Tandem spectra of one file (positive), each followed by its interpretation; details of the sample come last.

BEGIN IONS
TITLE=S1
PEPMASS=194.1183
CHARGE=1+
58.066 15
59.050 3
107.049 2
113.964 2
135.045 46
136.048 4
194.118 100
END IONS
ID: Likely formula C11H16NO2 ([M]+, ion C11H16NO2+). Estimated probability 0.86. tR 1.6 min.
Ranked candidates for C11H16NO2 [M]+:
  54% (4-carboxyphenyl)methyl-trimethylazanium, C[N+](C)(C)Cc1ccc(C(=O)O)cc1
  6% (3-carboxyphenyl)methyl-trimethylazanium, C[N+](C)(C)Cc1cccc(C(=O)O)c1
  40% not listed
Peak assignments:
  194.118 precursor
  135.045 C8H7O2+ (loss of C3H9N)
  107.049 C7H7O+ (loss of C4H9NO)
  59.050 C3H7O+
  58.066 C3H8N+

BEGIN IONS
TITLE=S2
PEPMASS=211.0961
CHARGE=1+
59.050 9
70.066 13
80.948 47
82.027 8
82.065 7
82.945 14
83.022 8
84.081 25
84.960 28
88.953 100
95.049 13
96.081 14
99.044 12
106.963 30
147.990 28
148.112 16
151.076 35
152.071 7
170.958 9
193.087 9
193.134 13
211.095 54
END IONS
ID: Losses from the precursor: C2H4O2 to 151.076. Small ions: 152.071 C8H10NO2+, 151.076 C9H11O2+, 148.112 C10H14N+, 99.044 C5H7O2+, 95.049 C6H7O+, 82.065 C5H8N+, 70.066 C4H8N+, 59.050 C3H7O+. tR 1.7 min.

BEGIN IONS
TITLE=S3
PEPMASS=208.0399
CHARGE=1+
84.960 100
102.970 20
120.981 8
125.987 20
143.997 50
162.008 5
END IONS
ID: Probably not a sample metabolite as such: calcium adduct ion, CaC7H10N3O2+. Estimated probability 0.80. tR 1.7 min.

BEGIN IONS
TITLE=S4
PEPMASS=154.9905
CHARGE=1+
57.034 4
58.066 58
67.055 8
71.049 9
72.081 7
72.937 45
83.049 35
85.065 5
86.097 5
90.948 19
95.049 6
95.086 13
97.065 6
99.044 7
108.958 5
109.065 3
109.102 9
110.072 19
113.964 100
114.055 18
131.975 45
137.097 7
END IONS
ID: Probably not a sample metabolite as such: iron adduct ion, FeC4H7N2O+. Estimated probability 0.93. tR 1.7 min.

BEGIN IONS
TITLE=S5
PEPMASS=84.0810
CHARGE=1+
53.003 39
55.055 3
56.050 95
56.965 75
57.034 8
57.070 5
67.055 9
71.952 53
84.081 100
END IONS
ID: Ion formula C5H10N+; adduct and structure open. tR 1.7 min.

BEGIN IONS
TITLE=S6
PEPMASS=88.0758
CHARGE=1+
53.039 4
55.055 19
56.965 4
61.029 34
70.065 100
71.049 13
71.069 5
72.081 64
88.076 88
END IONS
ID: Likely formula C4H9NO ([M+H]+, ion C4H10NO+). tR 1.7 min.

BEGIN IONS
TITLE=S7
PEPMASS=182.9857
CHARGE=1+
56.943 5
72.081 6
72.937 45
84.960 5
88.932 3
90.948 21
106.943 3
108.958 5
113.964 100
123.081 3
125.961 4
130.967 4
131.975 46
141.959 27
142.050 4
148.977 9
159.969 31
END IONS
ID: Likely inorganic or metal-containing ion. Estimated probability 0.80. tR 1.8 min.

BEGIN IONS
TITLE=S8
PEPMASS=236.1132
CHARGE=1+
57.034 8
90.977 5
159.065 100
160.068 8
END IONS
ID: [M+NH4]+ of C9H14O6; best candidate, uncertain: triacetin, CC(=O)OCC(COC(C)=O)OC(C)=O. Estimated probability 0.56. tR 1.8 min.
Ranked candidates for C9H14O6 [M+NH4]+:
  56% triacetin, CC(=O)OCC(COC(C)=O)OC(C)=O
  44% not listed
Peak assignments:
  159.065 C7H11O4+ (loss of C2H7NO2)
  57.034 C3H5O+

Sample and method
Organism: Mus musculus
MS platform: Q Exactive
Material: blood plasma
Time: 10 weeks
Dataset: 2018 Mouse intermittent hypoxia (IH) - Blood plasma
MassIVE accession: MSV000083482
